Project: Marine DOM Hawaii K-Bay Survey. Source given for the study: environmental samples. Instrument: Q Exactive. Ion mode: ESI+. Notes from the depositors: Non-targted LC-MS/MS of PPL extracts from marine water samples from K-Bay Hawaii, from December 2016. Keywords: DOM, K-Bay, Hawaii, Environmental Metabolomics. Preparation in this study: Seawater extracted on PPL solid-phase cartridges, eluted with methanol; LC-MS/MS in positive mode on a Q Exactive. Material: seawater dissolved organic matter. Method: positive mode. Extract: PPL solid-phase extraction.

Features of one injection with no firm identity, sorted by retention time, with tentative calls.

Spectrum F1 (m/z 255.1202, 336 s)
84.9599 = 63
93.0701 = 65 C7H9+
111.0440 = 55 C6H7O2+
121.1012 = 61 C9H13+
135.0804 = 62 C9H11O+
139.0755 = 55 C8H11O2+
151.0756 = 61 C9H11O2+
173.0856 = 52
177.0912 = 74 C11H13O2+ (loss of H7NaO3)
181.0859 = 53 C10H13O3+ (loss of CH7NaO2)
191.1068 = 56
195.1016 = 87 C11H15O3+ (loss of H5NaO2)
204.9336 = 65
223.0964 = 54
232.9278 = 115
237.1115 = 85 C11H18NaO4+ (loss of H2O)
250.9382 = 64
255.1204 = 999 precursor
Interpretation: Best ion formula, uncertain: C11H20NaO5+. This scan alone may not settle the call.

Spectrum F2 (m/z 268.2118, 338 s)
83.0858 = 55 C6H11+
89.0598 = 999 C4H9O2+
90.0632 = 66
101.0962 = 121 C6H13O+
107.0703 = 57 C4H11O3+
133.0860 = 335 C6H13O3+
145.1224 = 190 C8H17O2+
177.1125 = 83
195.1227 = 192 C8H19O5+ (loss of C4H11N)
205.1223 = 48
251.1294 = 65
251.1853 = 528 C12H27O5+ (loss of NH3)
252.1889 = 112
Interpretation: Likely Tetraethyleneglycol monobutyl ether, CCCCOCCOCCOCCOCCO (C12H26O5, [M+NH4]+).
Chance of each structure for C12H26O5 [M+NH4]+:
- Tetraethyleneglycol monobutyl ether, CCCCOCCOCCOCCOCCO 89%
- none of these 11%

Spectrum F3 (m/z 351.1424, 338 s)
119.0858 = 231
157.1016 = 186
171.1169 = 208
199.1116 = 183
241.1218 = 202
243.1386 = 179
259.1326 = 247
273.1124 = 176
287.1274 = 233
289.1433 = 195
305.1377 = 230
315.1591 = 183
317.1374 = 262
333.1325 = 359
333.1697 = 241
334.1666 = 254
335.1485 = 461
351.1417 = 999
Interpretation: Likely metal adduct ion.

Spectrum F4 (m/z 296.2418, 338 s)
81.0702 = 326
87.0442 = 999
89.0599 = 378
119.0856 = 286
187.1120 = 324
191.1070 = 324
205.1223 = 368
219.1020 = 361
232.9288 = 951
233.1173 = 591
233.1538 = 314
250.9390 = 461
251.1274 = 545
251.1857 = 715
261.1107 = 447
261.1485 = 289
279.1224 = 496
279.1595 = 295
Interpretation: Losses from the precursor: C2H7N to 251.1857. Small ions: 89.0599 C4H9O2+, 87.0442 C4H7O2+, 81.0702 C6H9+.

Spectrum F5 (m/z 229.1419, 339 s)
81.0702 = 87 C6H9+
87.0444 = 58 C4H7O2+
93.0700 = 52 C7H9+
95.0494 = 60 C6H7O+
95.0856 = 71 C7H11+
107.0858 = 69 C8H11+
109.1012 = 140 C8H13+
119.0859 = 77 C9H11+
121.1009 = 96 C9H13+
133.1013 = 49 C10H13+ (loss of C2H8O4)
137.0963 = 51 C9H13O+ (loss of C3H8O3)
139.1117 = 186 C9H15O+ (loss of C3H6O3)
153.0738 = 46
156.1386 = 129
174.1490 = 154
213.1139 = 55
213.1486 = 229
229.1419 = 999 precursor
Interpretation: Best ion formula, uncertain: C12H21O4+. This spectrum alone may not be enough to confirm it.

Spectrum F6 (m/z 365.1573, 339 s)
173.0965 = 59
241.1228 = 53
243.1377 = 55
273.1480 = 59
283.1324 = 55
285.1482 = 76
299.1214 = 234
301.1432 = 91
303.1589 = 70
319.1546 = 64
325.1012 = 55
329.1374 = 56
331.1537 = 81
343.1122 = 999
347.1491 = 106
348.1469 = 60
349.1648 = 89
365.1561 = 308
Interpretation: Best ion formula, uncertain: C19H25O7+. This scan alone may not settle the call. Much of the strong signal is not assigned to this ion.

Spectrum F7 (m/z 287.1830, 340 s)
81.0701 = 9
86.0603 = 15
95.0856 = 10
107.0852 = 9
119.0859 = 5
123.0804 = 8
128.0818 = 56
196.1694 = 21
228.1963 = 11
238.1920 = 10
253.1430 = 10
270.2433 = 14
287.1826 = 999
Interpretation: The ion is C13H28NaO5+. Another ion of the same compound would help confirm this.

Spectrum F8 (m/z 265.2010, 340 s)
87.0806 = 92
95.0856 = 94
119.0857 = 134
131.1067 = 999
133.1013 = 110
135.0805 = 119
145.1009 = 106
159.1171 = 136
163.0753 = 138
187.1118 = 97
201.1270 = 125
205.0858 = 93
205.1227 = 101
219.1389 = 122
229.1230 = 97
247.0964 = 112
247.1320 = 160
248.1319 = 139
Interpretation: Candidate ion formulas, none certain: C13H29O5+, score 0.08.

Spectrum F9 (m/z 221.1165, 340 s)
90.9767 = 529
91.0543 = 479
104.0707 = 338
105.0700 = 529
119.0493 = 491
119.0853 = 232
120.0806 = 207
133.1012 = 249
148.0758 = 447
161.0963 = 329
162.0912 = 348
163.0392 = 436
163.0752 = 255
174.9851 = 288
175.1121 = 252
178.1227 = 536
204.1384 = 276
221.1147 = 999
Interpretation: Losses from the precursor: CH2O2 to 175.1121, C2H4O2 to 161.0963. Small ions: 133.1012 C10H13+, 119.0853 C9H11+, 105.0700 C8H9+, 91.0543 C7H7+.

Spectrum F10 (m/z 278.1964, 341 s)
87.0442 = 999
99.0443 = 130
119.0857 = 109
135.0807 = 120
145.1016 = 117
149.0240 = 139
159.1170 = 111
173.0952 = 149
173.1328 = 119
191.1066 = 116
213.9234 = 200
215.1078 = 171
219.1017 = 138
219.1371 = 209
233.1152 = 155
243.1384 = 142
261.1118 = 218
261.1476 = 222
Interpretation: Small ions: 87.0442 C4H7O2+. Candidate ion formulas, none certain: C13H28NO5+, score 0.09.

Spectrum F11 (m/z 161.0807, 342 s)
83.0492 = 249 C5H7O+ (loss of C2H6O3)
84.9599 = 367
97.0648 = 138 C6H9O+ (loss of CH2O2 + H2O)
101.0598 = 187 C5H9O2+ (loss of C2H4O2)
105.0699 = 187
111.0441 = 902 C6H7O2+ (loss of CH6O2)
115.0754 = 999 C6H11O2+ (loss of CH2O2)
119.0856 = 218
128.0307 = 483
129.0547 = 478 C6H9O3+ (loss of CH4O)
133.0647 = 207
137.0359 = 365
137.9866 = 150
138.0342 = 145
138.9858 = 176
143.0705 = 152 C7H11O3+ (loss of H2O)
144.0808 = 249
145.0652 = 247
Interpretation: C7H13O4+; most likely C7H12O4 as [M+H]+. No structure assigned.

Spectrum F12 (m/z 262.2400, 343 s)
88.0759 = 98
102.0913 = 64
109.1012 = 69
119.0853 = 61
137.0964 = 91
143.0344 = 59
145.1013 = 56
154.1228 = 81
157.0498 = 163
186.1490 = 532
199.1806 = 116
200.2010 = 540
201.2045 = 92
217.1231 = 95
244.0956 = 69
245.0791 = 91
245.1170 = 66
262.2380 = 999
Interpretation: Best ion formula, uncertain: C14H32NO3+.

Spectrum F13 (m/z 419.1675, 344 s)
109.0648 = 105 C7H9O+
133.1009 = 63 C10H13+
135.0805 = 117 C9H11O+
145.1011 = 62 C11H13+
147.0802 = 63 C10H11O+
157.1017 = 66 C12H13+
171.1166 = 66 C13H15+
199.1117 = 110 C14H15O+
253.1215 = 59 C17H17O2+
281.1539 = 110 C19H21O2+
313.1422 = 61 C19H21O4+
355.1537 = 62 C21H23O5+ (loss of CH2O2 + H2O)
355.1909 = 92
357.1683 = 59 C21H25O5+ (loss of CH2O3)
373.1651 = 116 C21H25O6+ (loss of CH2O2)
401.1582 = 137 C22H25O7+ (loss of H2O)
402.1554 = 61
419.1691 = 999 precursor
Interpretation: Best ion formula, uncertain: C22H27O8+. This scan alone may not settle the call.

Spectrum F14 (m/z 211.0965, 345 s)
105.0336 = 619 C7H5O+ benzoyl
106.0369 = 58
149.0599 = 999 C9H9O2+ (loss of C2H6O2)
150.0632 = 127
Interpretation: Likely 2-(2-Hydroxyethoxy)ethyl benzoate, O=C(OCCOCCO)c1ccccc1 (C11H14O4, [M+H]+). Likely class: Benzene and substituted derivatives.
Chance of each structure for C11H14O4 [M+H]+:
- 2-(2-Hydroxyethoxy)ethyl benzoate, O=C(OCCOCCO)c1ccccc1 76%
- none of these 24%

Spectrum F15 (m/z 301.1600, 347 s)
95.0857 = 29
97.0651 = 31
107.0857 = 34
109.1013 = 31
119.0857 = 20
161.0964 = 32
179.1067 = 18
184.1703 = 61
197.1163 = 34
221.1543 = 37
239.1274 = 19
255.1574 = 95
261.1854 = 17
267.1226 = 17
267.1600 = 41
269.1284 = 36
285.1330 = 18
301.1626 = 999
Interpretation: Small ions: 119.0857 C9H11+, 109.1013 C8H13+, 107.0857 C8H11+, 95.0857 C7H11+.
